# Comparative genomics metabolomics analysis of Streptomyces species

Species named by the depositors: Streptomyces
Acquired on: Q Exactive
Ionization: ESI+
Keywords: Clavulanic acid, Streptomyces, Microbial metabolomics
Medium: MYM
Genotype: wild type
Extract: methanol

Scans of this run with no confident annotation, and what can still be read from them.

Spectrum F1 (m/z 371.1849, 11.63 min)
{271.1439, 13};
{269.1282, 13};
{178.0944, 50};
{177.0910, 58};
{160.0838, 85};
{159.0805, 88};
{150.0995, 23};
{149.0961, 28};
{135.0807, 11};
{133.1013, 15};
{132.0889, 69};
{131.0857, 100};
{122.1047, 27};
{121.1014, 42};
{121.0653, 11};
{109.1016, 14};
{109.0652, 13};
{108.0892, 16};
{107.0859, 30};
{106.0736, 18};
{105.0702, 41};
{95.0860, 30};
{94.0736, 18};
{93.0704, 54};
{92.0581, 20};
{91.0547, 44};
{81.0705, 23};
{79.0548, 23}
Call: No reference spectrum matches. No confident formula. By mass alone: 149.0961 C10H13O+, 135.0807 C9H11O+, 133.1013 C10H13+, 131.0857 C10H11+, 121.1014 C9H13+, 121.0653 C8H9O+, 109.1016 C8H13+, 109.0652 C7H9O+, 107.0859 C8H11+, 105.0702 C8H9+, 95.0860 C7H11+, 93.0704 C7H9+, 91.0547 C7H7+, 81.0705 C6H9+, 79.0548 C6H7+. Possible markers: 91.0547 (benzyl or tropylium).

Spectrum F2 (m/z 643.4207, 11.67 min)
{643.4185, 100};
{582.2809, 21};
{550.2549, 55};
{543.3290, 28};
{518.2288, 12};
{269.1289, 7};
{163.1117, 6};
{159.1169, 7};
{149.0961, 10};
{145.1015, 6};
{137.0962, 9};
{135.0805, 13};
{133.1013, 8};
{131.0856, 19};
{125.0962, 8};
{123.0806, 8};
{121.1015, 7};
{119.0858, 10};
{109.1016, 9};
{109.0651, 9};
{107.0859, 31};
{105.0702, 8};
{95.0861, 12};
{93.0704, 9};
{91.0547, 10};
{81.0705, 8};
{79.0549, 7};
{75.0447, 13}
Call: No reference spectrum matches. No confident formula. By mass alone: 163.1117 C11H15O+, 159.1169 C12H15+, 149.0961 C10H13O+, 145.1015 C11H13+, 137.0962 C9H13O+, 135.0805 C9H11O+, 133.1013 C10H13+, 131.0856 C10H11+, 125.0962 C8H13O+, 123.0806 C8H11O+, 121.1015 C9H13+, 119.0858 C9H11+, 109.1016 C8H13+, 109.0651 C7H9O+, 107.0859 C8H11+, 105.0702 C8H9+, 95.0861 C7H11+, 93.0704 C7H9+, 91.0547 C7H7+, 81.0705 C6H9+, 79.0549 C6H7+, 75.0447 C3H7O2+. Possible markers: 91.0547 (benzyl or tropylium).

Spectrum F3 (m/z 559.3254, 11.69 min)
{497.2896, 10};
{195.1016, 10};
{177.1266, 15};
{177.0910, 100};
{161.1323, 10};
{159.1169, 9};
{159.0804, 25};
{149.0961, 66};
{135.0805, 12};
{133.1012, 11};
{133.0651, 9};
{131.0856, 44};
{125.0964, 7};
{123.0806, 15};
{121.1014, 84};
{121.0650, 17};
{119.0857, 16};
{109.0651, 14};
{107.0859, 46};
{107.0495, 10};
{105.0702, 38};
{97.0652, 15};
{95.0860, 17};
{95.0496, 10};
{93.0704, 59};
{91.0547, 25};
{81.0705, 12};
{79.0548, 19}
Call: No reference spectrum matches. Candidate ion formulas, none certain: C32H47O8+, score 0.46. By mass alone: 161.1323 C12H17+, 159.1169 C12H15+, 149.0961 C10H13O+, 135.0805 C9H11O+, 133.1012 C10H13+, 131.0856 C10H11+, 125.0964 C8H13O+, 123.0806 C8H11O+, 121.1014 C9H13+, 121.0650 C8H9O+, 119.0857 C9H11+, 109.0651 C7H9O+, 107.0859 C8H11+, 107.0495 C7H7O+, 105.0702 C8H9+, 97.0652 C6H9O+, 95.0860 C7H11+, 95.0496 C6H7O+, 93.0704 C7H9+, 91.0547 C7H7+, 81.0705 C6H9+, 79.0548 C6H7+. Possible markers: 91.0547 (benzyl or tropylium).

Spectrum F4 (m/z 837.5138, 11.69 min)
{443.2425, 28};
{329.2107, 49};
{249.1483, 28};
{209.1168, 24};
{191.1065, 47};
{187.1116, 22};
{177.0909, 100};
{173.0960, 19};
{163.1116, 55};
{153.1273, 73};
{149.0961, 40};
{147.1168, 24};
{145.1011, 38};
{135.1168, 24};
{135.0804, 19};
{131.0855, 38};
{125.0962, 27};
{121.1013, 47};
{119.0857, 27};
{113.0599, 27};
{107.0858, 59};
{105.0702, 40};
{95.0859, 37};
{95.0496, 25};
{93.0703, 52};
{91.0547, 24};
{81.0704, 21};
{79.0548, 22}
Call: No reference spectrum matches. No confident formula. By mass alone: 163.1116 C11H15O+, 153.1273 C10H17O+, 149.0961 C10H13O+, 147.1168 C11H15+, 145.1011 C11H13+, 135.1168 C10H15+, 135.0804 C9H11O+, 131.0855 C10H11+, 125.0962 C8H13O+, 121.1013 C9H13+, 119.0857 C9H11+, 113.0599 C6H9O2+, 107.0858 C8H11+, 105.0702 C8H9+, 95.0859 C7H11+, 95.0496 C6H7O+, 93.0703 C7H9+, 91.0547 C7H7+, 81.0704 C6H9+, 79.0548 C6H7+. Possible markers: 91.0547 (benzyl or tropylium).

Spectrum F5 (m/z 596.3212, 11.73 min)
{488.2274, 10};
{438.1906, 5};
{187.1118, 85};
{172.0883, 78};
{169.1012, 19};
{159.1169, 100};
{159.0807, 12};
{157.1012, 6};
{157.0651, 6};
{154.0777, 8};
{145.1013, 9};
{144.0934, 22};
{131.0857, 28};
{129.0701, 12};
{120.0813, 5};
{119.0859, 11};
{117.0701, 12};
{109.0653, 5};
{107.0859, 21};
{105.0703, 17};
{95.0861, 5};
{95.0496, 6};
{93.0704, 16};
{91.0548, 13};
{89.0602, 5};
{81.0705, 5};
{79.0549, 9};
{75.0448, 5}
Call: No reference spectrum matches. Candidate ion formulas, none certain: C34H46NO8+, score 0.73. Under C34H46NO8+: peaks explained: 488.2274 C26H34NO8+, 438.1906 C25H28NO6+, 187.1118 C13H15O+, 169.1012 C13H13+, 159.1169 C12H15+, 159.0807 C11H11O+, 157.1012 C12H13+, 157.0651 C11H9O+, 145.1013 C11H13+, 131.0857 C10H11+, 129.0701 C10H9+, 120.0813 C8H10N+, 119.0859 C9H11+, 117.0701 C9H9+, 109.0653 C7H9O+, 107.0859 C8H11+, 105.0703 C8H9+, 95.0861 C7H11+, 95.0496 C6H7O+, 93.0704 C7H9+, 91.0548 C7H7+, 81.0705 C6H9+, 79.0549 C6H7+, 75.0448 C3H7O2+.

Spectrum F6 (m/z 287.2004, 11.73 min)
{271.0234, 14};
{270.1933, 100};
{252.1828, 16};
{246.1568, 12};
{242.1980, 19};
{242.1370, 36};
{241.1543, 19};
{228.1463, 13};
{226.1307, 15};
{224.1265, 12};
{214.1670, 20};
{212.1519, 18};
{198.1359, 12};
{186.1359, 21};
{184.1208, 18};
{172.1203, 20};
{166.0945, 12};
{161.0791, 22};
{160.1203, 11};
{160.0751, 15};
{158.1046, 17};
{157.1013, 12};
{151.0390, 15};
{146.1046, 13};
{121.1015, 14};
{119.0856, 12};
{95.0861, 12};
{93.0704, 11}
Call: Composition C19H27O2+; not identified further. This scan alone may not settle the call. Some main peaks are unassigned, so the spectrum may be mixed.

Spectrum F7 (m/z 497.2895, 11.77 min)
{322.0728, 33};
{178.1310, 44};
{178.0946, 36};
{177.1273, 59} (C12H17O+);
{177.0911, 65} (C11H13O2+);
{163.1117, 21} (C11H15O+);
{159.0805, 22} (C11H11O+);
{150.0995, 28};
{149.0961, 59} (C10H13O+);
{135.0805, 39} (C9H11O+);
{132.0890, 24};
{131.0857, 52} (C10H11+);
{122.1047, 43};
{121.1014, 100} (C9H13+);
{121.0651, 23} (C8H9O+);
{119.0858, 19} (C9H11+);
{109.0651, 23} (C7H9O+);
{108.0892, 22};
{107.0859, 67} (C8H11+);
{105.0703, 56} (C8H9+);
{97.0652, 39} (C6H9O+);
{95.0860, 23} (C7H11+);
{95.0496, 18} (C6H7O+);
{94.0736, 28};
{93.0704, 95} (C7H9+);
{91.0547, 43} (C7H7+);
{81.0705, 34} (C6H9+);
{79.0548, 47} (C6H7+)
Call: Ion formula probably C30H41O6+. This ion alone may not settle the call. Confidence 0.54.

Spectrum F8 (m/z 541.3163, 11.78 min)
{541.3110, 8} (C32H45O7+ (precursor));
{195.1016, 12} (C11H15O3+);
{177.1264, 11};
{177.0910, 100} (C11H13O2+);
{161.1323, 7} (C12H17+);
{159.0805, 26} (C11H11O+);
{153.1274, 34} (C10H17O+);
{149.0961, 63} (C10H13O+);
{135.0805, 16} (C9H11O+);
{133.1012, 14} (C10H13+);
{133.0650, 11} (C9H9O+);
{131.0856, 50} (C10H11+);
{125.0962, 7} (C8H13O+);
{123.0806, 33} (C8H11O+);
{121.1014, 95} (C9H13+);
{121.0650, 22} (C8H9O+);
{119.0858, 17} (C9H11+);
{109.0651, 20} (C7H9O+);
{107.0859, 51} (C8H11+);
{107.0495, 11} (C7H7O+);
{105.0703, 45} (C8H9+);
{97.0652, 12} (C6H9O+);
{95.0860, 48} (C7H11+);
{95.0496, 12} (C6H7O+);
{93.0704, 73} (C7H9+);
{91.0547, 30} (C7H7+);
{81.0705, 16} (C6H9+);
{79.0548, 24} (C6H7+)
Call: Ion formula probably C32H45O7+. Confidence 0.86.

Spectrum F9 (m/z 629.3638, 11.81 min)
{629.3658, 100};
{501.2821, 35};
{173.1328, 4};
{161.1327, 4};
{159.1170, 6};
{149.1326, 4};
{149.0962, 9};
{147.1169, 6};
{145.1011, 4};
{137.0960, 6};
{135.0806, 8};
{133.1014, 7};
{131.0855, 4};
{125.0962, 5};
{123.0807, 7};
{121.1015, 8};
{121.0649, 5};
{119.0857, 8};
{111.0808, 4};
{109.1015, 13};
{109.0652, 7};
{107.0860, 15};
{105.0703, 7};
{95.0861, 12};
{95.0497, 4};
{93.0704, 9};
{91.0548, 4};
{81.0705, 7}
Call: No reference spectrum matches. Candidate ion formulas, none certain: C31H53N2O11+, score 0.44; C29H58O12P+, score 0.09. By mass alone: 173.1328 C13H17+, 161.1327 C12H17+, 159.1170 C12H15+, 149.1326 C11H17+, 149.0962 C10H13O+, 147.1169 C11H15+, 145.1011 C11H13+, 137.0960 C9H13O+, 135.0806 C9H11O+, 133.1014 C10H13+, 131.0855 C10H11+, 125.0962 C8H13O+, 123.0807 C8H11O+, 121.1015 C9H13+, 121.0649 C8H9O+, 119.0857 C9H11+, 111.0808 C7H11O+, 109.1015 C8H13+, 109.0652 C7H9O+, 107.0860 C8H11+, 105.0703 C8H9+, 95.0861 C7H11+, 95.0497 C6H7O+, 93.0704 C7H9+, 91.0548 C7H7+, 81.0705 C6H9+.

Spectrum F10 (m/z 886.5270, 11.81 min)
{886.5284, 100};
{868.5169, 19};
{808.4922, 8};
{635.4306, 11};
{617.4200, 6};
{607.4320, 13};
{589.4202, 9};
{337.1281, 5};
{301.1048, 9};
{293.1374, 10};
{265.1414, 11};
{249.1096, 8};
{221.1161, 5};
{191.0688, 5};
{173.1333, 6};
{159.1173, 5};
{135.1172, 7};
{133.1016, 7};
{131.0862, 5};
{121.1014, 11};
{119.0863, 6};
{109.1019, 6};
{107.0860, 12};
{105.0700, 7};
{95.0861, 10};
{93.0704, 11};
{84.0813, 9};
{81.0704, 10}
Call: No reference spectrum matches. No confident formula. Neutral losses: H2O to 868.5169. By mass alone: 173.1333 C13H17+, 159.1173 C12H15+, 135.1172 C10H15+, 133.1016 C10H13+, 131.0862 C10H11+, 121.1014 C9H13+, 119.0863 C9H11+, 109.1019 C8H13+, 107.0860 C8H11+, 105.0700 C8H9+, 95.0861 C7H11+, 93.0704 C7H9+, 84.0813 C5H10N+, 81.0704 C6H9+. Possible markers: 84.0813 (lysine or pipecolate immonium).

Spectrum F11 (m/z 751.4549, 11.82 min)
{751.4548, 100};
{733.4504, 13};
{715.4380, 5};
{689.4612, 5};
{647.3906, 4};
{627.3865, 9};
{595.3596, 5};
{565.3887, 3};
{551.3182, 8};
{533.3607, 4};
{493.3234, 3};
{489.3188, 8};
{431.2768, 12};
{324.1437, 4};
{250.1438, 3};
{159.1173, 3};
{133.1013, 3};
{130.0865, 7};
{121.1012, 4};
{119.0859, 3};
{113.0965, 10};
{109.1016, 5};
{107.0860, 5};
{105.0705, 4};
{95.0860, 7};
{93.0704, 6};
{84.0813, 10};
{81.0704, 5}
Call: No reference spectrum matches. No confident formula. By mass alone: 159.1173 C12H15+, 133.1013 C10H13+, 130.0865 C6H12NO2+, 121.1012 C9H13+, 119.0859 C9H11+, 113.0965 C7H13O+, 109.1016 C8H13+, 107.0860 C8H11+, 105.0705 C8H9+, 95.0860 C7H11+, 93.0704 C7H9+, 84.0813 C5H10N+, 81.0704 C6H9+. Possible markers: 84.0813 (lysine or pipecolate immonium).

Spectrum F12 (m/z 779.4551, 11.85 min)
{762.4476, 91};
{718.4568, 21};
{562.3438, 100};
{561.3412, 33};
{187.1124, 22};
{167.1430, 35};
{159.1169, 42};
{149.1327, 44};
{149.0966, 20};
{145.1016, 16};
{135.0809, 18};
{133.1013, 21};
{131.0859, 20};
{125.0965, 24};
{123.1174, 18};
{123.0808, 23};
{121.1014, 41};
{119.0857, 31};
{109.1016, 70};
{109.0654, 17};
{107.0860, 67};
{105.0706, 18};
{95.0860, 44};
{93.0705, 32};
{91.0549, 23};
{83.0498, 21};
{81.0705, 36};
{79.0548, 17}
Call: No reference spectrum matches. No confident formula. By mass alone: 167.1430 C11H19O+, 159.1169 C12H15+, 149.1327 C11H17+, 149.0966 C10H13O+, 145.1016 C11H13+, 135.0809 C9H11O+, 133.1013 C10H13+, 131.0859 C10H11+, 125.0965 C8H13O+, 123.1174 C9H15+, 123.0808 C8H11O+, 121.1014 C9H13+, 119.0857 C9H11+, 109.1016 C8H13+, 109.0654 C7H9O+, 107.0860 C8H11+, 105.0706 C8H9+, 95.0860 C7H11+, 93.0705 C7H9+, 91.0549 C7H7+, 83.0498 C5H7O+, 81.0705 C6H9+, 79.0548 C6H7+. Possible markers: 91.0549 (benzyl or tropylium).

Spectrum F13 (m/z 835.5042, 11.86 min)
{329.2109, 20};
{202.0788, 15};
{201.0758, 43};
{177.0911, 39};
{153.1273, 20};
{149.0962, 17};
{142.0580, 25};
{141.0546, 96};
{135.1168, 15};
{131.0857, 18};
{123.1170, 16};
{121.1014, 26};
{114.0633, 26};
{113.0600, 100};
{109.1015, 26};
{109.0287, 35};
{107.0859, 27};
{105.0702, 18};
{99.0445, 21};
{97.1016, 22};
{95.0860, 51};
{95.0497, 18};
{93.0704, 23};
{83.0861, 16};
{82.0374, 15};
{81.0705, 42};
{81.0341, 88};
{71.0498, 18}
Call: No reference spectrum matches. No confident formula. By mass alone: 153.1273 C10H17O+, 149.0962 C10H13O+, 141.0546 C7H9O3+, 135.1168 C10H15+, 131.0857 C10H11+, 123.1170 C9H15+, 121.1014 C9H13+, 113.0600 C6H9O2+, 109.1015 C8H13+, 109.0287 C6H5O2+, 107.0859 C8H11+, 105.0702 C8H9+, 99.0445 C5H7O2+, 97.1016 C7H13+, 95.0860 C7H11+, 95.0497 C6H7O+, 93.0704 C7H9+, 83.0861 C6H11+, 81.0705 C6H9+, 81.0341 C5H5O+, 71.0498 C4H7O+.

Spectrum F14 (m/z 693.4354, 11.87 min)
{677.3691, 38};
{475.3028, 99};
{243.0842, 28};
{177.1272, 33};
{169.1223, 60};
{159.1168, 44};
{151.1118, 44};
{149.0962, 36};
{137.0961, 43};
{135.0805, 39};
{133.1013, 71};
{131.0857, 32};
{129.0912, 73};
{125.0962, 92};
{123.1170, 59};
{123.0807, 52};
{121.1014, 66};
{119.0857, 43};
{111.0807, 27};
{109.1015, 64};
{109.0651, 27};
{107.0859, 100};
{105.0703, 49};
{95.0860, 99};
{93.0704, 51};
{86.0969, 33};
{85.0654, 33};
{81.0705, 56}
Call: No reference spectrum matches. No confident formula. By mass alone: 169.1223 C10H17O2+, 159.1168 C12H15+, 151.1118 C10H15O+, 149.0962 C10H13O+, 137.0961 C9H13O+, 135.0805 C9H11O+, 133.1013 C10H13+, 131.0857 C10H11+, 129.0912 C7H13O2+, 125.0962 C8H13O+, 123.1170 C9H15+, 123.0807 C8H11O+, 121.1014 C9H13+, 119.0857 C9H11+, 111.0807 C7H11O+, 109.1015 C8H13+, 109.0651 C7H9O+, 107.0859 C8H11+, 105.0703 C8H9+, 95.0860 C7H11+, 93.0704 C7H9+, 86.0969 C5H12N+, 85.0654 C5H9O+, 81.0705 C6H9+. Possible markers: 86.0969 (leucine or isoleucine immonium).

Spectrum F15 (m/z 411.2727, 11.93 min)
{379.2475, 13} (C22H35O5+);
{321.2057, 18} (C19H29O4+);
{237.1482, 40} (C14H21O3+);
{233.1537, 9} (C15H21O2+);
{205.1221, 9} (C13H17O2+);
{185.1172, 66} (C10H17O3+);
{179.1066, 12} (C11H15O2+);
{177.1273, 20} (C12H17O+);
{167.1066, 16} (C10H15O2+);
{163.1117, 10} (C11H15O+);
{161.0959, 9} (C11H13O+);
{159.1168, 17} (C12H15+);
{155.1066, 20} (C9H15O2+);
{153.0909, 54} (C9H13O2+);
{151.0753, 9} (C9H11O2+);
{137.0960, 10} (C9H13O+);
{135.0804, 26} (C9H11O+);
{125.0962, 38} (C8H13O+);
{123.0806, 77} (C8H11O+);
{121.1013, 12} (C9H13+);
{119.0857, 13} (C9H11+);
{113.0599, 48} (C6H9O2+);
{109.1015, 11} (C8H13+);
{107.0858, 100} (C8H11+);
{105.0702, 12} (C8H9+);
{95.0859, 21} (C7H11+);
{93.0703, 19} (C7H9+);
{81.0704, 16} (C6H9+)
Call: Ion formula probably C23H39O6+. Confidence 0.77.
